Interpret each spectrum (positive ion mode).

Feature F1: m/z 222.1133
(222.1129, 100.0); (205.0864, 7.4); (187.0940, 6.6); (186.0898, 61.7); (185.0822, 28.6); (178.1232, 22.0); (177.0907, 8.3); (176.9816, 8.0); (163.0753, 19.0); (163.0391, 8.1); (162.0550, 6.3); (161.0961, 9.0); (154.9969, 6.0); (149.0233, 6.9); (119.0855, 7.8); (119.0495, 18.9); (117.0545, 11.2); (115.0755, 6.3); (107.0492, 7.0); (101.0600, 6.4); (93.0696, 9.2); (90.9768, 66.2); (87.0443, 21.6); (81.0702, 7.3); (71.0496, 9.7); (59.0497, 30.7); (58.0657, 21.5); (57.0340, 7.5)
Composition C12H16NO3+; not identified further. Eluted at 81 s.
Fragment ions: 57.0340 C3H5O+ | 58.0657 C3H8N+ | 59.0497 C3H7O+ | 71.0496 C4H7O+ | 81.0702 C6H9+ | 87.0443 C4H7O2+ | 93.0696 C7H9+ | 101.0600 C5H9O2+ | 107.0492 C7H7O+ | 115.0755 C6H11O2+ | 117.0545 C5H9O3+ | 119.0495 C8H7O+ | 119.0855 C9H11+ | 149.0233 C8H5O3+ | 161.0961 C11H13O+ | 162.0550 C9H8NO2+ | 163.0391 C9H7O3+ | 163.0753 C10H11O2+ | 177.0907 C11H13O2+ | 178.1232 C11H16NO+ | 205.0864 C12H13O3+ | 222.1129 C12H16NO3+ precursor

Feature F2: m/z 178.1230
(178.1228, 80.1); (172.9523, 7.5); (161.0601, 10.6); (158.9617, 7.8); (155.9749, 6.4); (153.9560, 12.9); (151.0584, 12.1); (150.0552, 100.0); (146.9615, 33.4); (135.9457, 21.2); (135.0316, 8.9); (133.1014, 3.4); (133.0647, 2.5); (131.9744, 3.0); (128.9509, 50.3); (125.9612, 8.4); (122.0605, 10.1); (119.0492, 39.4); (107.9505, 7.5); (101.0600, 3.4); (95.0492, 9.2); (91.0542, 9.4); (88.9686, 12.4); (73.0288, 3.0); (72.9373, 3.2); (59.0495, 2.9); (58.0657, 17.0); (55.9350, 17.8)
Likely formula C11H15NO ([M+H]+, ion C11H16NO+). Much of the strong signal is not assigned to this ion. Eluted at 81 s.

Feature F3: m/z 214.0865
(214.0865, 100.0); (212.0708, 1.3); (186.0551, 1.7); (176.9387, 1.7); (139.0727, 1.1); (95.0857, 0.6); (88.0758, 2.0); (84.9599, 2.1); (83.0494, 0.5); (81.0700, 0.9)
Tentative composition C13H12NO2+. Eluted at 83 s.

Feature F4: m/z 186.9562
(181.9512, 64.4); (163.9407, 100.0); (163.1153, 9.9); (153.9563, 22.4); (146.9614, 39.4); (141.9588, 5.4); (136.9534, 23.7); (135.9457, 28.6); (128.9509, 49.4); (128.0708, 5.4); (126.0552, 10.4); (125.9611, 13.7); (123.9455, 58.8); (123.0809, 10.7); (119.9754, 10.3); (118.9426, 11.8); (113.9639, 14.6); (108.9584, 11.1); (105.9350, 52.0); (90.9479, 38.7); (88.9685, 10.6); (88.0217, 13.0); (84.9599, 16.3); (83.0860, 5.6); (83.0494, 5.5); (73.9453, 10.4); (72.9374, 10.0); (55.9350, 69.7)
Reads as inorganic or metal-containing ion. Eluted at 84 s.

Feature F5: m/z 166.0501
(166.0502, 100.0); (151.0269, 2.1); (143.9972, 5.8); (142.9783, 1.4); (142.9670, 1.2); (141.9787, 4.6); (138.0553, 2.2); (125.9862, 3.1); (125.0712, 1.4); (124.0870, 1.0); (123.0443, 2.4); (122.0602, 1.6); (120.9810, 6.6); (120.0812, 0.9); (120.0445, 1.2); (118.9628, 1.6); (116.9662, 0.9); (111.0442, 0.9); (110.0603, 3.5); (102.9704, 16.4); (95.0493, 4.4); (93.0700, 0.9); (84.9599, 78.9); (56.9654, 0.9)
Probably not a sample metabolite as such: calcium adduct ion, CaC2H12N3O3+. Eluted at 85 s.

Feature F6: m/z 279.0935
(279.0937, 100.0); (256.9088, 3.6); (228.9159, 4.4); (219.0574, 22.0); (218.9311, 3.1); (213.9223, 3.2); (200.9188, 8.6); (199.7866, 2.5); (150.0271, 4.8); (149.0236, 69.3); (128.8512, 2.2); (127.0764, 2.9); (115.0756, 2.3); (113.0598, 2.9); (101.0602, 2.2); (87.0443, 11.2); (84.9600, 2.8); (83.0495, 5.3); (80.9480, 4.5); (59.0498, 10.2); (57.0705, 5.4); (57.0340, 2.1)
Composition C18H16OP+; not identified further. This scan alone may not settle the call. Eluted at 86 s.

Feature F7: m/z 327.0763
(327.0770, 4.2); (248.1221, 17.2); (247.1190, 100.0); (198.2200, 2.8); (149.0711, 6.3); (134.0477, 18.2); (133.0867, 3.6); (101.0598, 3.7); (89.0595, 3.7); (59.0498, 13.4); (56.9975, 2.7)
Tentative composition C12H15N4O5S+. Eluted at 87 s.
Fragment ions: 59.0498 C3H7O+ | 134.0477 C7H6N2O+• | 149.0711 C8H9N2O+ | 247.1190 C12H15N4O2+ | 327.0770 C12H15N4O5S+ precursor

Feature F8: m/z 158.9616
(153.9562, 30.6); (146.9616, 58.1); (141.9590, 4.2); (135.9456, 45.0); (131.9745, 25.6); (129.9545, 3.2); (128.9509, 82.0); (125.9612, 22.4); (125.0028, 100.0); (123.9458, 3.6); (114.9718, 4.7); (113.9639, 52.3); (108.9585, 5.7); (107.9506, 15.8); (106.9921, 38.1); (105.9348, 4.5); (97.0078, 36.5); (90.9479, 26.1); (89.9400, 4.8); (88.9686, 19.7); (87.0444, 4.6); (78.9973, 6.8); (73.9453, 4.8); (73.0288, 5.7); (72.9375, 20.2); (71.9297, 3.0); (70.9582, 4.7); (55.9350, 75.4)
Reads as inorganic or metal-containing ion. Eluted at 87 s.

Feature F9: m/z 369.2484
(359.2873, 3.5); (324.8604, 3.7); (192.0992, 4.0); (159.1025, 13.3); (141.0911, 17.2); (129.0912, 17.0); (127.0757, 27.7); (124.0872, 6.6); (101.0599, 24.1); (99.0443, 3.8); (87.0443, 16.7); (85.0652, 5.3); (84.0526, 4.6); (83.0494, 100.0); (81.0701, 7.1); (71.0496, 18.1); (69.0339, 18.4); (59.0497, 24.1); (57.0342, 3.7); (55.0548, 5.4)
Tentative composition C17H37O8+. Eluted at 89 s.
Ranked candidates for C17H36O8 [M+H]+: 14% OCCCOCC(COCCCO)(COCCCO)COCCCO | 14% pentaerythritol propoxylate (5/4 PO/OH), CC(O)COCC(COCC(C)O)(COCC(C)O)COCC(C)O | 72% none of these
Fragment ions: 55.0548 C4H7+ | 59.0497 C3H7O+ | 69.0339 C4H5O+ | 71.0496 C4H7O+ | 81.0701 C6H9+ | 83.0494 C5H7O+ | 85.0652 C5H9O+ | 87.0443 C4H7O2+ | 101.0599 C5H9O2+ | 127.0757 C7H11O2+ | 129.0912 C7H13O2+ | 141.0911 C8H13O2+ | 159.1025 C8H15O3+

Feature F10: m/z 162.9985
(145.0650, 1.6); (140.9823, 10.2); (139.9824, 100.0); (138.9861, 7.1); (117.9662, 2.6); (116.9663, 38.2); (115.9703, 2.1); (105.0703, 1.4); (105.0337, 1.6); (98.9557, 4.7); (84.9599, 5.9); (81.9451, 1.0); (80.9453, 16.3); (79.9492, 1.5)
Reads as inorganic or metal-containing ion. Eluted at 90 s.

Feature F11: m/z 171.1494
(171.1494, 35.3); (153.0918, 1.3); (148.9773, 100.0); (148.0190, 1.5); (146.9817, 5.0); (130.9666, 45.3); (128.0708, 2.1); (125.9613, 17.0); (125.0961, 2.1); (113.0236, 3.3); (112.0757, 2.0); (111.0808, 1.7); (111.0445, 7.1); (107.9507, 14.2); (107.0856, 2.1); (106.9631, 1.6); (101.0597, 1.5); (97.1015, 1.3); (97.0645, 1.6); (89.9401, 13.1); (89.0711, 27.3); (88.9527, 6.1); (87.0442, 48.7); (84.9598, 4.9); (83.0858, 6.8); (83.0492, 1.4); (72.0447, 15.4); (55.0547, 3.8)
Tentative composition C9H19N2O+. Much of the strong signal is not assigned to this ion. Eluted at 90 s.

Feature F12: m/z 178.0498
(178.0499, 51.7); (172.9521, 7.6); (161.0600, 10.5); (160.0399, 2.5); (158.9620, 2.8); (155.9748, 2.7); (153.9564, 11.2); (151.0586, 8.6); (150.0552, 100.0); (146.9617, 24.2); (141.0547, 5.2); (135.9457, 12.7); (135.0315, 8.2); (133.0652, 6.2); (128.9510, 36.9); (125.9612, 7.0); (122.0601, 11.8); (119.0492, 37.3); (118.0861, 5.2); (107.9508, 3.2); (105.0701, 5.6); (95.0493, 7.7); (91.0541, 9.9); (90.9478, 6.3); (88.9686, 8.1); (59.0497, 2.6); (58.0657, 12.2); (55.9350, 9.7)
Tentative composition C9H8NO3+. Eluted at 91 s.
Fragment ions: 91.0541 C7H7+ | 95.0493 C6H7O+ | 119.0492 C8H7O+ | 122.0601 C7H8NO+ | 150.0552 C8H8NO2+ | 178.0499 C9H8NO3+ precursor

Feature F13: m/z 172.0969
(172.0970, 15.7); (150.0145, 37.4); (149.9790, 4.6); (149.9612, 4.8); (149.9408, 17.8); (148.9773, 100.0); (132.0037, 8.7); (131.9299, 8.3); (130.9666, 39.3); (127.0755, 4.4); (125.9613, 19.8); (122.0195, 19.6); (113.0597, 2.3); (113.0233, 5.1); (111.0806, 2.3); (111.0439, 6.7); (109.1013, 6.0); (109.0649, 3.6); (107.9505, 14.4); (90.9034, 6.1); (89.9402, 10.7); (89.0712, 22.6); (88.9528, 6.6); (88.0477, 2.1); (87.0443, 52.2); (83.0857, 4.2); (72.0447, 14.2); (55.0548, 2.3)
Likely formula C8H13NO3 ([M+H]+, ion C8H14NO3+). Much of the strong signal is not assigned to this ion. Eluted at 91 s.

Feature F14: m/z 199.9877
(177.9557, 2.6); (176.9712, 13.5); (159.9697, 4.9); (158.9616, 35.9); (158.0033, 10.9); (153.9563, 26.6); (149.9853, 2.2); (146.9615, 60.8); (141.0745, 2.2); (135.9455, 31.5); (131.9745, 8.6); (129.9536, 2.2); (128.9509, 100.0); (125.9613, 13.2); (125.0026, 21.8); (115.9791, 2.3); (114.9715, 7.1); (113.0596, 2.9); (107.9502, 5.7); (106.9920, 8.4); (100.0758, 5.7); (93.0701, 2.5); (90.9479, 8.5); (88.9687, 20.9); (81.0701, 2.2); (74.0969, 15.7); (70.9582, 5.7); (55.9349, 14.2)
Reads as inorganic or metal-containing ion. Eluted at 93 s.

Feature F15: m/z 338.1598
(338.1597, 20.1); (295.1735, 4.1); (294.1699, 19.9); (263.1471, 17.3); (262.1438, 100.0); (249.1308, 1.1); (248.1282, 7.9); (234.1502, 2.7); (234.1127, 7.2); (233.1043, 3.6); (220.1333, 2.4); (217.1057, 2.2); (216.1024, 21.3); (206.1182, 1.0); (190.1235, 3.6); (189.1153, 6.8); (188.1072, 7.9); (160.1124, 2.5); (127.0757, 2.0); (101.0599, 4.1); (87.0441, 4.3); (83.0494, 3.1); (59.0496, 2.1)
Tentative composition C17H24NO6+. Eluted at 93 s.
Fragment ions: 87.0441 C4H7O2+ | 101.0599 C5H9O2+ | 188.1072 C12H14NO+ | 216.1024 C13H14NO2+ | 234.1127 C13H16NO3+ | 248.1282 C14H18NO3+ | 262.1438 C15H20NO3+ | 294.1699 C16H24NO4+ | 338.1597 C17H24NO6+ precursor

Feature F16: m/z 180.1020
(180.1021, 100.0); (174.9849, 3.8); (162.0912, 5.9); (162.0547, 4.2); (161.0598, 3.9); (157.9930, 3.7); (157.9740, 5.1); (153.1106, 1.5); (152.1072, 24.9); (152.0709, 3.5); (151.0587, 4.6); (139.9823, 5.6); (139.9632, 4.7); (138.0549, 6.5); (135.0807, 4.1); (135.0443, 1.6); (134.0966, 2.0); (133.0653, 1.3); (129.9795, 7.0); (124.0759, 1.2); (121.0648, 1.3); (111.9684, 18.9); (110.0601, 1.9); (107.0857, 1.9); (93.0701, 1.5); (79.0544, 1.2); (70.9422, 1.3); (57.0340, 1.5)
Likely formula C10H13NO2 ([M+H]+, ion C10H14NO2+). Eluted at 95 s.

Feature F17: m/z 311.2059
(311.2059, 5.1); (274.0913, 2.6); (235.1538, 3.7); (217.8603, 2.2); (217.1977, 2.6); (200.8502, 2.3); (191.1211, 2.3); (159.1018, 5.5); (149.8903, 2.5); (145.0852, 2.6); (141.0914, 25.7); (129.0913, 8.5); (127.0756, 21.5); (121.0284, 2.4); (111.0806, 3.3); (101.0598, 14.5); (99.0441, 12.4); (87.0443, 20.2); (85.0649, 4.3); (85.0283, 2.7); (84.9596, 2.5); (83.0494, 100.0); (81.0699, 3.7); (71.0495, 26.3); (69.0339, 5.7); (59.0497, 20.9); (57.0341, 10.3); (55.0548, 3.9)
Tentative composition C14H31O7+. Eluted at 95 s.
Ranked candidates for C14H30O7 [M+H]+: 15% CC(O)COCC(CO)(COCC(C)O)COCC(C)O | 85% none of these
Fragment ions: 57.0341 C3H5O+ | 59.0497 C3H7O+ | 69.0339 C4H5O+ | 71.0495 C4H7O+ | 83.0494 C5H7O+ | 85.0649 C5H9O+ | 87.0443 C4H7O2+ | 99.0441 C5H7O2+ | 101.0598 C5H9O2+ | 127.0756 C7H11O2+ | 129.0913 C7H13O2+ | 141.0914 C8H13O2+ | 159.1018 C8H15O3+ | 311.2059 C14H31O7+ precursor

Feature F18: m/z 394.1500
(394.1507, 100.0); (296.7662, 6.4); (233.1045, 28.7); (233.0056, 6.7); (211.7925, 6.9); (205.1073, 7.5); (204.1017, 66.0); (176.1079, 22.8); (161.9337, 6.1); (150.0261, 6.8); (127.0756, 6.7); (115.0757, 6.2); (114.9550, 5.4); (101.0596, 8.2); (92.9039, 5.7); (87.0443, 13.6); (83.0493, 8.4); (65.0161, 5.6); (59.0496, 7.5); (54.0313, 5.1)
Fragments with one fitting formula: 87.0443 C4H7O2+, 59.0496 C3H7O+. No confident formula. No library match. Eluted at 96 s.

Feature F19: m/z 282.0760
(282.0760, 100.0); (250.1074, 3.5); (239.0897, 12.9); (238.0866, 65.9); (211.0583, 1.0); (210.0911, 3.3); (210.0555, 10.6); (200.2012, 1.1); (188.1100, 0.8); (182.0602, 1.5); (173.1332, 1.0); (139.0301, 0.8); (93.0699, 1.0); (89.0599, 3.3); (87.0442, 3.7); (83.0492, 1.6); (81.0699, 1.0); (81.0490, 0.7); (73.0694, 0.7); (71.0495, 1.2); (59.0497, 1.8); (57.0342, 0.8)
Likely formula C16H11NO4 ([M+H]+, ion C16H12NO4+). Eluted at 97 s.
Fragment ions: 210.0555 C13H8NO2+ | 210.0911 C14H12NO+ | 238.0866 C15H12NO2+ | 282.0760 C16H12NO4+ precursor

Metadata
Species: Homo sapiens
Acquired on: Q Exactive
Study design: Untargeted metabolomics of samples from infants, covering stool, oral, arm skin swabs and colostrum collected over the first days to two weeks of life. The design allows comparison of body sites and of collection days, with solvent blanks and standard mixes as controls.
Extract: ethanol-water (9:1)
Run type: standard
Method: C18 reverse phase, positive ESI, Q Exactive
